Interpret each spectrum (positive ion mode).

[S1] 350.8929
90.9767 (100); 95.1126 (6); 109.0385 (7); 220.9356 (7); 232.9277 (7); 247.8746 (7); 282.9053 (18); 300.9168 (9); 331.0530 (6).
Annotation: Likely inorganic or metal-containing ion. Estimated probability 0.80. tR 26 s.

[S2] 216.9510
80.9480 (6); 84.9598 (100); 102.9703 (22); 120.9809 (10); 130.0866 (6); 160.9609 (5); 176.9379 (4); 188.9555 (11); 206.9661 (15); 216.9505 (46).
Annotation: Likely inorganic or metal-containing ion. Estimated probability 0.80. tR 25 s.

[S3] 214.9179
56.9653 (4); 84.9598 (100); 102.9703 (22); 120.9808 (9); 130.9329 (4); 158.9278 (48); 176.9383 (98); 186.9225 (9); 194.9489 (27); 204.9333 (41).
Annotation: Likely inorganic or metal-containing ion. Estimated probability 0.80. tR 24 s.

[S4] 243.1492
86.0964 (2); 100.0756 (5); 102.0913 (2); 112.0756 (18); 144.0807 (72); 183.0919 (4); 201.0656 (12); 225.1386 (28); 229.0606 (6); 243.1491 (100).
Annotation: Precursor loses H2O to 225.1386. Fragment formulas: 225.1386 C15H17N2+, 144.0807 C10H10N+, 112.0756 C6H10NO+. [M+H]+ of C15H18N2O; best candidate, uncertain: 1,2,3,4,6,7,12,12b-octahydroindolo[2,3-a]quinolizin-1-ol, OC1CCCN2CCc3c([nH]c4ccccc34)C12. Likely class: Indoles and derivatives. Estimated probability 0.52. tR 43 s.
Chance of each structure for C15H18N2O [M+H]+: 1,2,3,4,6,7,12,12b-octahydroindolo[2,3-a]quinolizin-1-ol, OC1CCCN2CCc3c([nH]c4ccccc34)C12 52%; 1,2,3,4,6,7,12,12b-octahydroindolo[2,3-a]quinolizin-4-ol, OC1CCCC2c3[nH]c4ccccc4c3CCN12 6%; not listed 42%

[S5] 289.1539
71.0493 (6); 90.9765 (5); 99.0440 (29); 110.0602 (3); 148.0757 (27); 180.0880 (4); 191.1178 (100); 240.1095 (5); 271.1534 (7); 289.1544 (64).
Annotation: Small ions: 99.0440 C5H7O2+, 71.0493 C4H7O+. Ranked ion formulas (unconfirmed): C16H21N2O3+, score 0.45. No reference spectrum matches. tR 48 s.

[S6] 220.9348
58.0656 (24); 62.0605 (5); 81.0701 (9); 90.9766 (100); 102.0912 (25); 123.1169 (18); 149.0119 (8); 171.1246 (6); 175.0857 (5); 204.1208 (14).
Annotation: Formula: undetermined. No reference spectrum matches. tR 27 s.

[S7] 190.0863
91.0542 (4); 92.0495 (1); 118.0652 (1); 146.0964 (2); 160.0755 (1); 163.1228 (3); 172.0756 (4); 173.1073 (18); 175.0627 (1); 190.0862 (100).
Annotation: Precursor loses H2O to 172.0756, CO2 to 146.0964. C11H12NO2+; most likely C11H11NO2 as [M+H]+. No structure assigned. tR 34 s.

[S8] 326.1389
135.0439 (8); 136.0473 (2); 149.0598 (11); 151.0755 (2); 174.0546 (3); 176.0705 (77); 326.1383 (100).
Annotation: Fragments: 176.0705 C10H10NO2+, 149.0598 C9H9O2+. Tentatively Nandinine, COc1ccc2c(c1O)CN1CCc3cc4c(cc3C1C2)OCO4 or a related isomer (C19H19NO4, [M+H]+). Likely class: Protoberberine alkaloids and derivatives. Estimated probability 0.69. tR 126 s.
Chance of each structure for C19H19NO4 [M+H]+: COc1c(O)ccc2c1CN1CCc3cc4c(cc3C1C2)OCO4 30%; Nandinine, COc1ccc2c(c1O)CN1CCc3cc4c(cc3C1C2)OCO4 26%; COc1cc2c(cc1O)CC1c3cc4c(cc3CCN1C2)OCO4 4%; not listed 40%

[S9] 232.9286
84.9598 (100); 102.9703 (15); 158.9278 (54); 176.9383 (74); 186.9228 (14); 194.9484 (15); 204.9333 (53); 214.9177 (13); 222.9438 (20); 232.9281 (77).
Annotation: Likely inorganic or metal-containing ion. Estimated probability 0.80. tR 24 s.

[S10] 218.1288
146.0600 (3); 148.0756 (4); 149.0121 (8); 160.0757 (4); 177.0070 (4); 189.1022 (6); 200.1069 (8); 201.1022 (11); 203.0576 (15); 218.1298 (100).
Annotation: Precursor loses NH3 to 201.1022. Fragment formulas: 201.1022 C12H13N2O+, 189.1022 C11H13N2O+, 160.0757 C10H10NO+, 148.0756 C9H10NO+, 146.0600 C9H8NO+. C12H16N3O+; most likely C12H15N3O as [M+H]+. No structure assigned. tR 32 s.

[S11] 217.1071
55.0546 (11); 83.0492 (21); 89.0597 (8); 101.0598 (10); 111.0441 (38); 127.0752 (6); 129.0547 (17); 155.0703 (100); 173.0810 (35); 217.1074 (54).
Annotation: Precursor loses C6H10O5 to 55.0546. [M+H]+ of C10H16O5; best candidate, uncertain: Lactone G (AA-DEG), O=C1CCCCC(=O)OCCOCCO1. Estimated probability 0.62. tR 83 s.
Chance of each structure for C10H16O5 [M+H]+: Lactone G (AA-DEG), O=C1CCCCC(=O)OCCOCCO1 62%; not listed 38%

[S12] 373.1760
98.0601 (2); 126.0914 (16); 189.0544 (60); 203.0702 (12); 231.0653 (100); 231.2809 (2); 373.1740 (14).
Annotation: [M+H]+ of C20H24N2O5; best candidate, uncertain: Cc1c(CCC(=O)NCCCN2CCCC2=O)c(=O)oc2cc(O)ccc12. Likely class: Coumarins and derivatives. Estimated probability 0.50. tR 88 s.
Chance of each structure for C20H24N2O5 [M+H]+: Cc1c(CCC(=O)NCCCN2CCCC2=O)c(=O)oc2cc(O)ccc12 50%; not listed 50%

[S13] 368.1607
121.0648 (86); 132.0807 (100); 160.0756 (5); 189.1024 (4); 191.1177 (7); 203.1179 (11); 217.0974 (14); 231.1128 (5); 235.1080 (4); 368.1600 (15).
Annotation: Likely CC(NC(=O)C1Cc2ccccc2CN1)C(=O)Nc1ccc2c(c1)OCO2 or a close isomer (C20H21N3O4, [M+H]+). Likely class: Carboxylic acids and derivatives. Estimated probability 0.83. tR 97 s.
Chance of each structure for C20H21N3O4 [M+H]+: CC(NC(=O)C1Cc2ccccc2CN1)C(=O)Nc1ccc2c(c1)OCO2 83%; not listed 17%

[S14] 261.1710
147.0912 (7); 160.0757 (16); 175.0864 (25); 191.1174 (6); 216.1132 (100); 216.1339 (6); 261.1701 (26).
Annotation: Precursor loses C2H7N to 216.1132. C14H21N4O+; most likely C14H20N4O as [M+H]+. No structure assigned. Estimated probability 0.84. tR 46 s.

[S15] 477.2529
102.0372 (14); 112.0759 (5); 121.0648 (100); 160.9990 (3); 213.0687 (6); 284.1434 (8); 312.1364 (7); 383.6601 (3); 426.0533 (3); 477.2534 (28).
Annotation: C24H37N4O4S+; most likely C24H36N4O4S as [M+H]+. No structure assigned. Likely class: Carboxylic acids and derivatives. Estimated probability 0.75. tR 90 s.

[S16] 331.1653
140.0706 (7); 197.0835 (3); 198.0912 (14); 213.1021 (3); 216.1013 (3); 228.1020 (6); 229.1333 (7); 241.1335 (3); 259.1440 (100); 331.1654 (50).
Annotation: Assigned ions: 259.1440 C15H19N2O2+, 198.0912 C13H12NO+. [M+H]+ of C18H22N2O4; best candidate, uncertain: Quinocarcin, COc1cccc2c1C1COC3C4CC(C(=O)O)C(C(C2)N13)N4C. Estimated probability 0.57. tR 40 s.
Chance of each structure for C18H22N2O4 [M+H]+: Quinocarcin, COc1cccc2c1C1COC3C4CC(C(=O)O)C(C(C2)N13)N4C 57%; not listed 43%

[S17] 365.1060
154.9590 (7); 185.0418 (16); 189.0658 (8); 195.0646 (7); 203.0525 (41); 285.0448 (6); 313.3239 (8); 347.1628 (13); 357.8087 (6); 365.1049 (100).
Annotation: Precursor loses C6H10O5 to 203.0525, C6H12O6 to 185.0418. Formula: undetermined. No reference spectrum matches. tR 28 s.

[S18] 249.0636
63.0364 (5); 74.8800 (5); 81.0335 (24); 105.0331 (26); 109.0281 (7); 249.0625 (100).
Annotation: [M+Na]+ of C13H10N2O2; best candidate, uncertain: methyl 9H-pyrido[3,4-b]indole-3-carboxylate, COC(=O)c1cc2c(cn1)[nH]c1ccccc12. Another ion of the same compound would help confirm this. Estimated probability 0.57. tR 127 s.

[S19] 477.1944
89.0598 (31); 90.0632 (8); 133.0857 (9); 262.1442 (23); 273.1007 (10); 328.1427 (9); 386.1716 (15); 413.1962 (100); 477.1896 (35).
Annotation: Small ions: 133.0857 C6H13O3+, 89.0598 C4H9O2+. Formula: undetermined. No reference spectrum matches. tR 44 s.

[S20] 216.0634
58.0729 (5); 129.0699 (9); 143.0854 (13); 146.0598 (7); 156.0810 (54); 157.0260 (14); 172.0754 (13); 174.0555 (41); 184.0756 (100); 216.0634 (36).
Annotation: Formula: undetermined. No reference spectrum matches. tR 77 s.

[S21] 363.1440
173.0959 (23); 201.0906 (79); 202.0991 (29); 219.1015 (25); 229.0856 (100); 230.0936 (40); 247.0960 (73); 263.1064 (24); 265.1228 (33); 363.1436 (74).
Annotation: Precursor loses C6H10O5 to 201.0906. Peaks explained: 229.0856 C14H13O3+, 201.0906 C13H13O2+. [M+H]+ of C19H22O7; best candidate, uncertain: CC1=CC(=O)OC1C1(C)CC2OC(=O)CC3C(C)C(=O)C(=O)C1C23CO. Likely class: Prenol lipids. Estimated probability 0.60. tR 52 s.
Chance of each structure for C19H22O7 [M+H]+: CC1=CC(=O)OC1C1(C)CC2OC(=O)CC3C(C)C(=O)C(=O)C1C23CO 60%; not listed 40%

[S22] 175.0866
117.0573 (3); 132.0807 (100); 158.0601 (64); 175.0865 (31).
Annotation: Precursor loses NH3 to 158.0601, HNCO to 132.0807. Main product ions: 158.0601 C10H8NO+, 132.0807 C9H10N+. [M+H]+ of C10H10N2O; best candidate, uncertain: 1-methyl-1H-indole-3-carboxamide, Cn1cc(C(N)=O)c2ccccc21. Likely class: Indoles and derivatives. Estimated probability 0.62. tR 88 s.
Chance of each structure for C10H10N2O [M+H]+: 1-methyl-1H-indole-3-carboxamide, Cn1cc(C(N)=O)c2ccccc21 62%; not listed 38%

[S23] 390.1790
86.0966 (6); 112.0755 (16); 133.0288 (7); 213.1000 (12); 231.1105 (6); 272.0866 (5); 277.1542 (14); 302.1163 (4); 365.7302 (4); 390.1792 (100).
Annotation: Ion formula probably C21H25N3NaO3+. A better scan would help confirm this. Estimated probability 0.70. tR 87 s.

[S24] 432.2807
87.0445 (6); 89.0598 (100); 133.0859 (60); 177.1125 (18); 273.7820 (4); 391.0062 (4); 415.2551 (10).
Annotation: Likely Nonaethylene glycol, OCCOCCOCCOCCOCCOCCOCCOCCOCCO (C18H38O10, [M+NH4]+). Likely class: Organooxygen compounds. Estimated probability 0.88. tR 31 s.
Chance of each structure for C18H38O10 [M+NH4]+: Nonaethylene glycol, OCCOCCOCCOCCOCCOCCOCCOCCOCCO 88%; not listed 12%

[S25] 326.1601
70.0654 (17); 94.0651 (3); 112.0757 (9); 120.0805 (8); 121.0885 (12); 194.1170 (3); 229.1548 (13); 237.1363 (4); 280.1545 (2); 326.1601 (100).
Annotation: Precursor loses CH2O2 to 280.1545, C5H8O4 to 194.1170. Fragments: 112.0757 C6H10NO+, 70.0654 C4H8N+. Likely Monocrotaline, CC1C(=O)OC2CCN3CC=C(COC(=O)C(C)(O)C1(C)O)C23 (C16H23NO6, [M+H]+). Likely class: Pyrrolizines. Estimated probability 0.80. tR 35 s.
Chance of each structure for C16H23NO6 [M+H]+: Monocrotaline, CC1C(=O)OC2CCN3CC=C(COC(=O)C(C)(O)C1(C)O)C23 80%; CC1C(=O)OCC2=CCN3CCC(OC(=O)C(C)(O)C1(C)O)C23 10%; not listed 10%

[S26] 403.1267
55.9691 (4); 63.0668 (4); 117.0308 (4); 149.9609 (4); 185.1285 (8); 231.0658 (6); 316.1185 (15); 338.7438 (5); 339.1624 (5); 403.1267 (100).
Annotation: Ion formula probably C21H20N2NaO5+. tR 126 s.

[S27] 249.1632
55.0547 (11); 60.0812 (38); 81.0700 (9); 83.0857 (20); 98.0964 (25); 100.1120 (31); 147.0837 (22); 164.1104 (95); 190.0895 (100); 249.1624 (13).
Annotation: Precursor loses C3H9N to 190.0895. Peaks explained: 190.0895 C8H16NO2S+, 164.1104 C7H18NOS+, 147.0837 C7H15OS+, 100.1120 C6H14N+, 98.0964 C6H12N+, 60.0812 C3H10N+. [M+H]+ of C11H24N2O2S; best candidate, uncertain: 1-(6-methylsulfinylhexyl)-3-propan-2-ylurea, CC(C)NC(=O)NCCCCCC[S+](C)[O-]. Likely class: Organic carbonic acids and derivatives. Estimated probability 0.67. tR 45 s.
Chance of each structure for C11H24N2O2S [M+H]+: 1-(6-methylsulfinylhexyl)-3-propan-2-ylurea, CC(C)NC(=O)NCCCCCC[S+](C)[O-] 67%; not listed 33%

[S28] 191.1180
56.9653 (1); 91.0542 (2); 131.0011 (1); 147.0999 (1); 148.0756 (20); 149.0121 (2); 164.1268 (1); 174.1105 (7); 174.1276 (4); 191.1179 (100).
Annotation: [M+H]+ of C11H14N2O; best candidate, uncertain: Cytisine, O=c1cccc2n1CC1CNCC2C1. Estimated probability 0.62. tR 27 s.
Chance of each structure for C11H14N2O [M+H]+: Cytisine, O=c1cccc2n1CC1CNCC2C1 62%; 7,11-diazatricyclo[7.3.1.02,7]trideca-2,5-dien-4-one, O=c1ccn2c(c1)C1CNCC(C1)C2 6%; not listed 32%

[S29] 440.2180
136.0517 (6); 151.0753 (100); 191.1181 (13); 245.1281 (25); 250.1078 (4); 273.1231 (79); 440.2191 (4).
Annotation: Fragment formulas: 273.1231 C15H17N2O3+, 245.1281 C14H17N2O2+, 191.1181 C11H15N2O+, 151.0753 C9H11O2+. [M+H]+ of C24H29N3O5; best candidate, uncertain: COc1cccc(CNC(=O)CCC(=O)N2CC3CC(C2)c2cccc(=O)n2C3)c1OC. Likely class: Lupin alkaloids. Estimated probability 0.56. tR 118 s.
Chance of each structure for C24H29N3O5 [M+H]+: COc1cccc(CNC(=O)CCC(=O)N2CC3CC(C2)c2cccc(=O)n2C3)c1OC 56%; not listed 44%

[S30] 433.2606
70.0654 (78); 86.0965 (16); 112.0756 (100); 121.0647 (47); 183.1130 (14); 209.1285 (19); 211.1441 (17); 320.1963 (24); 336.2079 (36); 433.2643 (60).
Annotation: Small ions: 121.0647 C8H9O+, 112.0756 C6H10NO+, 86.0965 C5H12N+, 70.0654 C4H8N+. Formula: undetermined. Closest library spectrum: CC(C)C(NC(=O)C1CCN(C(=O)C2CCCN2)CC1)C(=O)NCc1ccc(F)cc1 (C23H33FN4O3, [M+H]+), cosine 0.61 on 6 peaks; too weak to name it. tR 113 s.

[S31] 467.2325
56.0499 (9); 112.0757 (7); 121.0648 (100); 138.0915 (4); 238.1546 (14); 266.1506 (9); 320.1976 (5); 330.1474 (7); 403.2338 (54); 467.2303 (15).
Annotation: Small ions: 121.0648 C8H9O+, 112.0757 C6H10NO+, 56.0499 C3H6N+. Ranked ion formulas (unconfirmed): C22H35N4O5S+, score 0.49. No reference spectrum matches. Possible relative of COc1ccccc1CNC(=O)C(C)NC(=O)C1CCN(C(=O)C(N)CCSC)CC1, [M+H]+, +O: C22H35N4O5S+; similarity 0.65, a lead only. tR 42 s.

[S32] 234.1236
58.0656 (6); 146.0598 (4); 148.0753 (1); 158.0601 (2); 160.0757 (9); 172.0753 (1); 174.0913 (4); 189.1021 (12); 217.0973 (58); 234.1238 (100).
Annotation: Precursor loses NH3 to 217.0973, CH3NO to 189.1021. [M+H]+ of C12H15N3O2; best candidate, uncertain: NC(=O)N1CC2CC(C1)c1cccc(=O)n1C2. Likely class: Lupin alkaloids. Estimated probability 0.70. tR 38 s.
Chance of each structure for C12H15N3O2 [M+H]+: NC(=O)N1CC2CC(C1)c1cccc(=O)n1C2 70%; not listed 30%

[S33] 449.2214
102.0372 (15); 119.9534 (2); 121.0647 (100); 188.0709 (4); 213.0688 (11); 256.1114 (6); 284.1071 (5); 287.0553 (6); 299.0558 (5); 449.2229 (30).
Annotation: Small ions: 121.0647 C8H9O+. Ranked ion formulas (unconfirmed): C22H33N4O4S+, score 0.20. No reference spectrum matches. tR 43 s.

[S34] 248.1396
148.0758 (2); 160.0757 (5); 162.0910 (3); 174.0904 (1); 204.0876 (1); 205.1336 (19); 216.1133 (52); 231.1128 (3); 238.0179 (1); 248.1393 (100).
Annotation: Precursor loses CH4O to 216.1133, HNCO to 205.1336. Fragments: 216.1133 C12H14N3O+, 205.1336 C12H17N2O+, 160.0757 C10H10NO+. [M+H]+ of C13H17N3O2; best candidate, uncertain: Parbendazole, CCCCc1ccc2nc(NC(=O)OC)[nH]c2c1. Estimated probability 0.51. tR 32 s.
Chance of each structure for C13H17N3O2 [M+H]+: Parbendazole, CCCCc1ccc2nc(NC(=O)OC)[nH]c2c1 51%; COC(=N)N1CC2CC(C1)c1cccc(=O)n1C2 (in silico) 5%; not listed 44%

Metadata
MS platform: Q Exactive
Preparation in this study: Natural product library mixture, with and without UV exposure, analysed by LC-MS on a Q Exactive.
Sample: material: natural products mixture; treatment: UV light exposure
Dataset: NIH Natural products mixture exposed to UV light
